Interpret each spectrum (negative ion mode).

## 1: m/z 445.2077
59.0138,100(C2H3O2-) 87.0090,29(C3H3O3-) 140.9734,23 149.1468,21
Annotation?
Best ion formula, uncertain: C21H33O10-. A better scan would help confirm this. Confidence 0.77. The spectrum may be mixed. Retention time: 814 s. CE 30.

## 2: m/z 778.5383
237.8030,9 257.2278,21(C19H29-) 281.2481,15(C18H33O2-) 282.2525,23
295.2652,18(C19H35O2-) 297.2796,67(C19H37O2-) 301.2177,100(C20H29O2-) 302.2185,10
303.2344,36 494.3251,14(C24H49NO7P-)
What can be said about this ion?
Ion C44H77NO8P-, likely [M-H]- of C44H78NO8P; structure open. Class: Glycerophospholipids. Confidence 0.99. Retention time: 814 s. CE 30.

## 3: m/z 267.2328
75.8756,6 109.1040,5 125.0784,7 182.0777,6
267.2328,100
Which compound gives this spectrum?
The ion is C17H31O2-. Possibly formed in the source. Retention time: 814 s. CE 30.

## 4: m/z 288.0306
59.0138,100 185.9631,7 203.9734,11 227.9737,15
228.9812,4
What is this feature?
Ranked ion formulas (unconfirmed): C11H12Cl2N3O2- (100% of fragment height). Top candidate: [M-H]- of C11H13Cl2N3O2. Assuming C11H12Cl2N3O2-: fragments: 227.9737 C8H4Cl2N3O-, 203.9734 C6H4Cl2N3O-, 185.9631 C6H2Cl2N3-, 59.0138 C2H3O2-. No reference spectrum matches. The spectrum may be mixed. Retention time: 814 s. CE 30.

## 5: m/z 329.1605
51.0209,16 59.0138,100(C2H3O2-) 87.0088,33(C3H3O3-) 143.0715,42(C7H11O3-)
195.8297,17 329.1608,90(precursor)
Identity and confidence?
Best ion formula, uncertain: C16H25O7-. A better scan would help confirm this. Confidence 0.88. Retention time: 815 s. CE 30.

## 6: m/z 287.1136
59.0138,100(C2H3O2-) 60.8912,5 87.0088,8(C3H3O3-) 99.0453,6(C5H7O2-)
203.9733,10 227.9740,13 228.9822,6 250.1969,5
253.1851,6 287.1133,12(precursor)
What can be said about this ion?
Best ion formula, uncertain: C13H19O7-. Confidence 0.56. The spectrum may be mixed. Retention time: 815 s. CE 30.

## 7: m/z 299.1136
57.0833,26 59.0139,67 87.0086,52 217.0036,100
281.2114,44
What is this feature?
The ion is C14H19O7-. A better scan would help confirm this. The spectrum may be mixed. Retention time: 815 s. CE 30.

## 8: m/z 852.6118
168.0439,21(C4H11NO4P-) 281.2485,55(C18H33O2-) 301.2179,100(C20H29O2-) 366.8996,18
463.9250,17 494.3635,22 724.2635,22 754.7817,21
778.5999,43
What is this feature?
A weak lead: PC 40:4;O, C48H88NO9P, [M-H]-. Confidence 0.52. Retention time: 815 s. CE 30.

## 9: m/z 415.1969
57.0347,34(C3H5O-) 59.0138,100(C2H3O2-) 61.9746,20 87.0087,40(C3H3O3-)
143.0706,21(C7H11O3-) 237.9649,18
Best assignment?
Best ion formula, uncertain: C20H31O9-. Confidence 0.71. The spectrum may be mixed. Retention time: 815 s. CE 30.

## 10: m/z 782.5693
279.2329,100(C18H31O2-) 280.2361,5 281.2491,9(C18H33O2-) 295.2643,40(C19H35O2-)
305.2466,26 621.4020,6 782.5713,22(precursor)
Annotation?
Ion C44H81NO8P-, likely [M-H]- of C44H82NO8P; structure open. Class: Glycerophospholipids. Confidence 0.98. Retention time: 815 s. CE 30.

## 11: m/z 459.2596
59.0139,100(C2H3O2-) 63.8884,21 87.0091,21(C3H3O3-) 89.1132,22
244.1424,18
Identity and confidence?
Best ion formula, uncertain: C23H39O9-. A better scan would help confirm this. Confidence 0.86. The spectrum may be mixed. Retention time: 815 s. CE 30.

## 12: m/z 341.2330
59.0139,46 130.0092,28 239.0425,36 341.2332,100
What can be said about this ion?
Best ion formula, uncertain: C19H33O5-. The spectrum may be mixed. Retention time: 815 s. CE 30.

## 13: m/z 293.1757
193.1603,100(C13H21O-) 221.1559,38 224.8867,31 293.1754,90(precursor)
What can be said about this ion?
Ion C17H25O4-, likely [M-H]- of C17H26O4; structure open. A better scan would help confirm this. Confidence 0.81. Retention time: 815 s. CE 30.

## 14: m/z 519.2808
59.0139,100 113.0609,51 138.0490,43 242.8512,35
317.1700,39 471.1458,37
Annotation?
Best ion formula, uncertain: C25H43O11-. Another ion of the same compound would help confirm this. The spectrum may be mixed. Retention time: 815 s. CE 30.

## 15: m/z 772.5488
267.2324,33(C17H31O2-) 281.2487,100(C18H33O2-) 282.2526,18 283.2551,6
295.2650,5(C19H35O2-) 296.2704,6 772.5483,26(precursor)
What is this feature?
Best ion formula, uncertain: C42H79NO9P-. Class: Glycerophospholipids. Confidence 0.74. Retention time: 816 s. CE 30.

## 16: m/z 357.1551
59.0139,100(C2H3O2-) 77.8969,39 87.0088,73(C3H3O3-) 130.1275,48
143.0715,59(C7H11O3-) 164.7970,39
Which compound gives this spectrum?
Best ion formula, uncertain: C17H25O8-. Confidence 0.62. The spectrum may be mixed. Retention time: 816 s. CE 30.

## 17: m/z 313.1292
59.0139,100(C2H3O2-) 73.0290,23(C3H5O2-) 91.0222,40 255.1976,23
Annotation?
Best ion formula, uncertain: C15H21O7-. A better scan would help confirm this. Confidence 0.71. The spectrum may be mixed. Retention time: 816 s. CE 30.

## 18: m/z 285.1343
59.0139,100(C2H3O2-) 111.0649,34 228.2720,32 285.1351,53(precursor)
What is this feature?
The ion is C14H21O6-. A better scan would help confirm this. Confidence 0.96. The spectrum may be mixed. Retention time: 816 s. CE 30.

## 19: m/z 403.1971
59.0138,100(C2H3O2-) 85.1008,17 86.0928,17 183.1744,17
222.2742,17 403.1991,23(precursor)
What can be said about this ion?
The ion is C19H31O9-. A better scan would help confirm this. Confidence 0.96. The spectrum may be mixed. Retention time: 816 s. CE 30.

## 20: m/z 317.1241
57.0347,31(C3H5O-) 59.0139,100(C2H3O2-) 87.0085,36(C3H3O3-) 99.0452,54(C5H7O2-)
113.0608,29(C6H9O2-) 143.0712,23(C7H11O3-) 198.2533,15 317.1205,19(precursor)
Best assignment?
Best ion formula, uncertain: C14H21O8-. Confidence 0.57. The spectrum may be mixed. Retention time: 816 s. CE 30.

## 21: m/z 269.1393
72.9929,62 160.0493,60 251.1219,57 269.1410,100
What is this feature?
Best ion formula, uncertain: C14H21O5-. A better scan would help confirm this. The spectrum may be mixed. Retention time: 816 s. CE 30.

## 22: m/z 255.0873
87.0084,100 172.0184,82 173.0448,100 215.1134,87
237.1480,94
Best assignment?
Best ion formula, uncertain: C12H15O6-. The spectrum may be mixed. Retention time: 816 s. CE 30.

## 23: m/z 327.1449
59.0139,100(C2H3O2-) 113.0608,33(C6H9O2-) 218.2471,28 246.9603,24
255.1037,26(C16H15O3-) 318.8459,26
What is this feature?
Best ion formula, uncertain: C16H23O7-. A better scan would help confirm this. Confidence 0.81. The spectrum may be mixed. Retention time: 816 s. CE 30.

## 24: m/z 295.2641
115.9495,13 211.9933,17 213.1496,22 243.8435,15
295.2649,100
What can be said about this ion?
Best ion formula, uncertain: C19H35O2-. Possibly formed in the source. The spectrum may be mixed. Retention time: 817 s. CE 30.

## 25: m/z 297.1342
73.0056,99 121.0297,100(C7H5O2-)
Which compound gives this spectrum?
Best ion formula, uncertain: C15H21O6-. A better scan would help confirm this. Confidence 0.70. The spectrum may be mixed. Retention time: 817 s. CE 30.

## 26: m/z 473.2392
59.0137,100(C2H3O2-) 86.9864,16 87.0087,23(C3H3O3-) 106.0660,17
118.0137,17 343.7314,17 409.2895,21 457.8086,20
Annotation?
Best ion formula, uncertain: C23H37O10-. A better scan would help confirm this. Confidence 0.84. The spectrum may be mixed. Retention time: 817 s. CE 30.

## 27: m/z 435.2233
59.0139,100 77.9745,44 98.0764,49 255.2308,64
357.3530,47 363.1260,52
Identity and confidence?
The ion is C20H35O10-. A better scan would help confirm this. Much of the strong signal is not assigned to this ion. Retention time: 817 s. CE 30.

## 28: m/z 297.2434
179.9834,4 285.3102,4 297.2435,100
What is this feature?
The ion is C18H33O3-. A better scan would help confirm this. Retention time: 817 s. CE 30.

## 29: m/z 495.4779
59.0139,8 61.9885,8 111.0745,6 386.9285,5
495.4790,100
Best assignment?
Best ion formula, uncertain: C32H63O3-. A better scan would help confirm this. Retention time: 817 s. CE 30.

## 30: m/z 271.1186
59.0138,46(C2H3O2-) 73.0300,29(C3H5O2-) 87.0087,59(C3H3O3-) 113.0265,23
183.1030,36(C10H15O3-) 237.0590,24 271.1191,100(precursor)
What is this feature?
Best ion formula, uncertain: C13H19O6-. Confidence 0.62. Retention time: 817 s. CE 30.

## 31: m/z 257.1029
57.0346,66(C3H5O-) 59.0138,53(C2H3O2-) 87.0089,63(C3H3O3-) 97.0661,52(C6H9O-)
137.0609,42(C8H9O2-) 153.0928,66(C9H13O2-) 155.0712,66(C8H11O3-) 213.1144,41
239.0937,50 257.1037,100(precursor)
Which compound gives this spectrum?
Ion C12H17O6-, likely [M-H]- of C12H18O6; structure open. Confidence 0.86. The spectrum may be mixed. Retention time: 817 s. CE 30.

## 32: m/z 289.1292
57.0341,7(C3H5O-) 59.0137,100(C2H3O2-) 87.0087,8(C3H3O3-) 99.0452,7(C5H7O2-)
113.0614,11(C6H9O2-) 204.9744,9 228.9756,11 253.9576,8
289.1300,14(precursor)
What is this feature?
Best ion formula, uncertain: C13H21O7-. Confidence 0.80. The spectrum may be mixed. Retention time: 818 s. CE 30.

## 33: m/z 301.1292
59.0138,100(C2H3O2-) 78.0917,16 87.0090,16(C3H3O3-) 116.1174,19
127.0860,15 192.8664,15
What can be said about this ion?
The ion is C14H21O7-. A better scan would help confirm this. Confidence 0.96. The spectrum may be mixed. Retention time: 818 s. CE 30.

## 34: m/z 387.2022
57.0346,15(C3H5O-) 59.0138,100(C2H3O2-) 69.0773,16 369.1704,15
387.2054,25(precursor)
Which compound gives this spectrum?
Best ion formula, uncertain: C19H31O8-. Confidence 0.75. The spectrum may be mixed. Retention time: 818 s. CE 30.

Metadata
Species: Caenorhabditis elegans
Instrument: Thermo Orbitrap ID-X Tribrid
Study design: Lipidomics of C. elegans comparing wild type, osm-8 null mutants and osm-8; ptr-23 double mutants grown under isotonic conditions. The study asks how skin-expressed osm-8 and ptr-23 alter lysosomal lipids such as BMP.
Genotype: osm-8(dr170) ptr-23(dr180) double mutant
Time: day 1 adult
Medium: NGM plates with OP50, 51 mM NaCl
Method: negative mode lipidomics, C18
Material: whole worms (day 1 adults)
Title: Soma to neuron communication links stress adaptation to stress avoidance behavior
